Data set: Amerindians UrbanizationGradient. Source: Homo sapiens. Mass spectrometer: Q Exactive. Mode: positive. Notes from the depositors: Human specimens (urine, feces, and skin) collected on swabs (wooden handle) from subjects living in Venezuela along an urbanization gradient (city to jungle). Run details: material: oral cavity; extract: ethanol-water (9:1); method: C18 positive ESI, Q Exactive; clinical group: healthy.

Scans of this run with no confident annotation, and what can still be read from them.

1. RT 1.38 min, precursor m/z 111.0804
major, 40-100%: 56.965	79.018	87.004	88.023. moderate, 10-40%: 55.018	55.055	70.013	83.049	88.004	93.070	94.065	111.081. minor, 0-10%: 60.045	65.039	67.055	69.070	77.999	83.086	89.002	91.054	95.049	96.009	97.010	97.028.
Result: Likely formula C7H10O ([M+H]+, ion C7H11O+). Much of the strong signal is not assigned to this ion.

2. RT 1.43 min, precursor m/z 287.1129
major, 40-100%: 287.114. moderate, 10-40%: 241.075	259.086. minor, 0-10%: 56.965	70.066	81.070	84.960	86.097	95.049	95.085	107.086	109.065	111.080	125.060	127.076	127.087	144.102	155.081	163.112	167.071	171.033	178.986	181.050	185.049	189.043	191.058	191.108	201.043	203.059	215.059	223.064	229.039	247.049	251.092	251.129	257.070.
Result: Tentative composition C14H15N4O3+.

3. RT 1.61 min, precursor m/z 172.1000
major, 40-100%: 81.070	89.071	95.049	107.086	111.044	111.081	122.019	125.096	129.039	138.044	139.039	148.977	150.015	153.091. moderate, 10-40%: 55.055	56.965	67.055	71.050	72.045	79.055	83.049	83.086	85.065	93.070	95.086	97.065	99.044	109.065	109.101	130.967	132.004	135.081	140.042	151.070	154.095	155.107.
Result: Fragments with one fitting formula: 109.101 C8H13+, 95.086 C7H11+.

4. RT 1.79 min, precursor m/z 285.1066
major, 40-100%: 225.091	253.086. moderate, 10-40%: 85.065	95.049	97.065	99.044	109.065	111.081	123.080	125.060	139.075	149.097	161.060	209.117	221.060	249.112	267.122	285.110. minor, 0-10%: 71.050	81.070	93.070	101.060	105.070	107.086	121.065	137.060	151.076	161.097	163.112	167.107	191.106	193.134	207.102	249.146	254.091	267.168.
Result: Fragments with one fitting formula: 125.060 C7H9O2+, 111.081 C7H11O+, 109.065 C7H9O+, 107.086 C8H11+, 105.070 C8H9+, 101.060 C5H9O2+, 99.044 C5H7O2+, 97.065 C6H9O+, 95.049 C6H7O+, 93.070 C7H9+, 85.065 C5H9O+, 81.070 C6H9+, 71.050 C4H7O+.

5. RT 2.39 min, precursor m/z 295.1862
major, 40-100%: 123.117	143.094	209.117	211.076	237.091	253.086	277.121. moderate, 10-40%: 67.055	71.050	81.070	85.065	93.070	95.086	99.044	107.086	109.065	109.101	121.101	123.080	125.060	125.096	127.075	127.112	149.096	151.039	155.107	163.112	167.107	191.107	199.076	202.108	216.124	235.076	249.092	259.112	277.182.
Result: Fragments with one fitting formula: 127.112 C8H15O+, 127.075 C7H11O2+, 123.117 C9H15+, 109.101 C8H13+, 99.044 C5H7O2+, 95.086 C7H11+, 93.070 C7H9+, 85.065 C5H9O+, 81.070 C6H9+, 71.050 C4H7O+, 67.055 C5H7+.

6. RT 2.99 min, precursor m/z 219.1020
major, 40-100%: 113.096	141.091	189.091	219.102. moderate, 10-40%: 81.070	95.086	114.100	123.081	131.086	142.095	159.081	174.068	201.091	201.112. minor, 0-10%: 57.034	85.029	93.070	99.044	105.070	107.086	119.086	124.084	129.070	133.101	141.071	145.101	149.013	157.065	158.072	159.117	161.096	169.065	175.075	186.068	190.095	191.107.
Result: Ion formula C13H15O3+; adduct and structure open.

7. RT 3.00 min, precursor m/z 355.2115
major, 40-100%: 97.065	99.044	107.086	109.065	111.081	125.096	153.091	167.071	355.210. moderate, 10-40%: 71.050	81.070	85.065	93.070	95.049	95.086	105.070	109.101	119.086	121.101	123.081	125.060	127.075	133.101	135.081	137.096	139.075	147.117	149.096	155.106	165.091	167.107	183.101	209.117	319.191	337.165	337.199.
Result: Ion formula C19H31O6+; adduct and structure open. This scan alone may not settle the call. (p = 0.98).
Assigned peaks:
  m/z 355.210 precursor
  m/z 319.191 C19H27O4+ loss of 2 H2O
  m/z 209.117 C12H17O3+
  m/z 183.101 C10H15O3+
  m/z 167.107 C10H15O2+
  m/z 167.071 C9H11O3+
  m/z 165.091 C10H13O2+
  m/z 155.106 C9H15O2+
  m/z 153.091 C9H13O2+
  m/z 149.096 C10H13O+
  m/z 147.117 C11H15+
  m/z 139.075 C8H11O2+
  m/z 137.096 C9H13O+
  m/z 127.075 C7H11O2+
  m/z 125.060 C7H9O2+
  m/z 119.086 C9H11+
  m/z 111.081 C7H11O+
  m/z 109.101 C8H13+
  m/z 109.065 C7H9O+
  m/z 107.086 C8H11+
  m/z 105.070 C8H9+
  m/z 99.044 C5H7O2+
  m/z 97.065 C6H9O+
  m/z 95.086 C7H11+
  m/z 95.049 C6H7O+
  m/z 93.070 C7H9+
  m/z 85.065 C5H9O+
  m/z 81.070 C6H9+
  m/z 71.050 C4H7O+

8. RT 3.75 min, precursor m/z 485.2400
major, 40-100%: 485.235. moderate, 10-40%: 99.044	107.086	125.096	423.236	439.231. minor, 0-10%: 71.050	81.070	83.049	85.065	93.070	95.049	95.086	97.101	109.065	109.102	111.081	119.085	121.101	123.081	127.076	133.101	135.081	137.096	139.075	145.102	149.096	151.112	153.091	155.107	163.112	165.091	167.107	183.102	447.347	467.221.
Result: Fragments with one fitting formula: 167.107 C10H15O2+, 151.112 C10H15O+, 149.096 C10H13O+, 145.102 C11H13+, 127.076 C7H11O2+, 119.085 C9H11+, 111.081 C7H11O+, 109.102 C8H13+, 109.065 C7H9O+, 107.086 C8H11+, 99.044 C5H7O2+, 97.101 C7H13+, 95.086 C7H11+, 95.049 C6H7O+, 93.070 C7H9+, 85.065 C5H9O+, 83.049 C5H7O+, 81.070 C6H9+, 71.050 C4H7O+.

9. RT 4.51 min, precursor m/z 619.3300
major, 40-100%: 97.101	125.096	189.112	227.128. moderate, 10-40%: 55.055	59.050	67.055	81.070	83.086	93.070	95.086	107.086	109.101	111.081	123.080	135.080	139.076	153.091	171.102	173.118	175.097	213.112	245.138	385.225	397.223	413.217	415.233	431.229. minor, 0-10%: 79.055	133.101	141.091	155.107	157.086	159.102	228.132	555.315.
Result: Tentative composition C30H51O13+.
Assigned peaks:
  m/z 555.315 C29H47O10+ loss of CH2O2 + H2O
  m/z 431.229 C21H35O9+
  m/z 415.233 C21H35O8+
  m/z 413.217 C21H33O8+
  m/z 397.223 C21H33O7+
  m/z 245.138 C12H21O5+
  m/z 227.128 C12H19O4+
  m/z 213.112 C11H17O4+
  m/z 189.112 C9H17O4+
  m/z 175.097 C8H15O4+
  m/z 173.118 C9H17O3+
  m/z 171.102 C9H15O3+
  m/z 159.102 C8H15O3+
  m/z 157.086 C8H13O3+
  m/z 155.107 C9H15O2+
  m/z 153.091 C9H13O2+
  m/z 141.091 C8H13O2+
  m/z 139.076 C8H11O2+
  m/z 111.081 C7H11O+
  m/z 109.101 C8H13+
  m/z 107.086 C8H11+
  m/z 97.101 C7H13+
  m/z 95.086 C7H11+
  m/z 93.070 C7H9+
  m/z 83.086 C6H11+
  m/z 81.070 C6H9+
  m/z 79.055 C6H7+
  m/z 67.055 C5H7+
  m/z 59.050 C3H7O+
  m/z 55.055 C4H7+

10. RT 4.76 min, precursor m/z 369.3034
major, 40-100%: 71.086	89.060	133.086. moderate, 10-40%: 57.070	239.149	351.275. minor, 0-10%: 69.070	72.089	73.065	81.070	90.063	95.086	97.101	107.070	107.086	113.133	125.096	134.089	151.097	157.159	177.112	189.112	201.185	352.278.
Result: Fragments with one fitting formula: 89.060 C4H9O2+, 71.086 C5H11+, 69.070 C5H9+, 57.070 C4H9+. Possible markers: 89.060 (polyethylene glycol unit).

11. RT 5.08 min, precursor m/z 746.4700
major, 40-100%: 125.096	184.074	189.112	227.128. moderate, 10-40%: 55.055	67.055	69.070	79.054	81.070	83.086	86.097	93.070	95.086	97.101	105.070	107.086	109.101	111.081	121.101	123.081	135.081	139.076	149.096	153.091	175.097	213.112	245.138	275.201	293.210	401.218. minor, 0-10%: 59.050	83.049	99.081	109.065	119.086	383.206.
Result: Fragments with one fitting formula: 149.096 C10H13O+, 119.086 C9H11+, 111.081 C7H11O+, 109.101 C8H13+, 109.065 C7H9O+, 107.086 C8H11+, 105.070 C8H9+, 99.081 C6H11O+, 97.101 C7H13+, 95.086 C7H11+, 93.070 C7H9+, 86.097 C5H12N+, 83.086 C6H11+, 83.049 C5H7O+, 81.070 C6H9+, 79.054 C6H7+, 69.070 C5H9+, 67.055 C5H7+, 59.050 C3H7O+, 55.055 C4H7+.

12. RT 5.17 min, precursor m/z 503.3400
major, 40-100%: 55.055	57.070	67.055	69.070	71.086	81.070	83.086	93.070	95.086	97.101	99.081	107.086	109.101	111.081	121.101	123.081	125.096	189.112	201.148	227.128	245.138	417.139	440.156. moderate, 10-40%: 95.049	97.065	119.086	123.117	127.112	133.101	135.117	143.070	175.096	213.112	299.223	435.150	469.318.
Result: Fragments with one fitting formula: 143.070 C7H11O3+, 135.117 C10H15+, 127.112 C8H15O+, 123.117 C9H15+, 119.086 C9H11+, 111.081 C7H11O+, 109.101 C8H13+, 107.086 C8H11+, 99.081 C6H11O+, 97.101 C7H13+, 97.065 C6H9O+, 95.086 C7H11+, 95.049 C6H7O+, 93.070 C7H9+, 83.086 C6H11+, 81.070 C6H9+, 71.086 C5H11+, 69.070 C5H9+, 67.055 C5H7+, 57.070 C4H9+, 55.055 C4H7+. Ranked ion formulas (unconfirmed): C27H51O6S+ (91% of fragment height).

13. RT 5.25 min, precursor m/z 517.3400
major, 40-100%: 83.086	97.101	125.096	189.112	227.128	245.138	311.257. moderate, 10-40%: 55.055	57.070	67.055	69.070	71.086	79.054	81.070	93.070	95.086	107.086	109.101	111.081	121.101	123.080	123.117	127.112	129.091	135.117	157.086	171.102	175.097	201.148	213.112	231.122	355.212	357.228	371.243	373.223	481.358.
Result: Tentative composition C27H49O9+.
Assigned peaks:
  m/z 373.223 C19H33O7+
  m/z 371.243 C20H35O6+
  m/z 357.228 C19H33O6+
  m/z 355.212 C19H31O6+
  m/z 311.257 C19H35O3+
  m/z 245.138 C12H21O5+
  m/z 231.122 C11H19O5+
  m/z 227.128 C12H19O4+
  m/z 213.112 C11H17O4+
  m/z 201.148 C11H21O3+
  m/z 189.112 C9H17O4+
  m/z 175.097 C8H15O4+
  m/z 171.102 C9H15O3+
  m/z 157.086 C8H13O3+
  m/z 135.117 C10H15+
  m/z 129.091 C7H13O2+
  m/z 127.112 C8H15O+
  m/z 123.117 C9H15+
  m/z 111.081 C7H11O+
  m/z 109.101 C8H13+
  m/z 107.086 C8H11+
  m/z 97.101 C7H13+
  m/z 95.086 C7H11+
  m/z 93.070 C7H9+
  m/z 83.086 C6H11+
  m/z 81.070 C6H9+
  m/z 79.054 C6H7+
  m/z 71.086 C5H11+
  m/z 69.070 C5H9+
  m/z 67.055 C5H7+
  m/z 57.070 C4H9+
  m/z 55.055 C4H7+

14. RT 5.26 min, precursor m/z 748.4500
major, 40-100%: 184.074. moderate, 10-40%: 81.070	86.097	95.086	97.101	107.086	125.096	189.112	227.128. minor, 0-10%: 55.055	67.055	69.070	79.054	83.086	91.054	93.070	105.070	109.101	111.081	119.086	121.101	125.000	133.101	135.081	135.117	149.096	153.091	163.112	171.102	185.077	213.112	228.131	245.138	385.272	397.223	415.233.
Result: Fragments with one fitting formula: 171.102 C9H15O3+, 119.086 C9H11+, 109.101 C8H13+, 107.086 C8H11+, 97.101 C7H13+, 95.086 C7H11+, 93.070 C7H9+, 86.097 C5H12N+, 83.086 C6H11+, 81.070 C6H9+, 79.054 C6H7+, 67.055 C5H7+.

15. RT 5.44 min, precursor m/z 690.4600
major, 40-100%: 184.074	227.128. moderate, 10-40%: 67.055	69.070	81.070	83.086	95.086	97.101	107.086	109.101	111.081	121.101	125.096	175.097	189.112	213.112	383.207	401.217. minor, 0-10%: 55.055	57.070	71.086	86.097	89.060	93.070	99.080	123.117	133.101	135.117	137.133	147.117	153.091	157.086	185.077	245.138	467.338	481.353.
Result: Fragments with one fitting formula: 157.086 C8H13O3+, 147.117 C11H15+, 137.133 C10H17+, 135.117 C10H15+, 123.117 C9H15+, 111.081 C7H11O+, 109.101 C8H13+, 107.086 C8H11+, 99.080 C6H11O+, 97.101 C7H13+, 95.086 C7H11+, 93.070 C7H9+, 89.060 C4H9O2+, 86.097 C5H12N+, 83.086 C6H11+, 81.070 C6H9+, 71.086 C5H11+, 69.070 C5H9+, 67.055 C5H7+, 57.070 C4H9+, 55.055 C4H7+. Ranked ion formulas (unconfirmed): C39H64NO9+ (100% of fragment height).

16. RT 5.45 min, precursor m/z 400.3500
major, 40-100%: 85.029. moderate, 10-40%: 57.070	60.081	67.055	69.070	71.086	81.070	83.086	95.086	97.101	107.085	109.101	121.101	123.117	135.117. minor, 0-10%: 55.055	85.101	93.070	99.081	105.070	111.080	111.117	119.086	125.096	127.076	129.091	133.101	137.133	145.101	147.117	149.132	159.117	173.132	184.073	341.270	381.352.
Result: Fragments with one fitting formula: 173.132 C13H17+, 159.117 C12H15+, 149.132 C11H17+, 147.117 C11H15+, 145.101 C11H13+, 137.133 C10H17+, 135.117 C10H15+, 129.091 C7H13O2+, 127.076 C7H11O2+, 123.117 C9H15+, 119.086 C9H11+, 111.117 C8H15+, 111.080 C7H11O+, 109.101 C8H13+, 107.085 C8H11+, 105.070 C8H9+, 99.081 C6H11O+, 97.101 C7H13+, 95.086 C7H11+, 93.070 C7H9+, 85.101 C6H13+, 85.029 C4H5O2+, 83.086 C6H11+, 81.070 C6H9+, 71.086 C5H11+, 69.070 C5H9+, 67.055 C5H7+, 60.081 C3H10N+, 57.070 C4H9+, 55.055 C4H7+. Possible markers: 85.029 (the acylcarnitine marker).
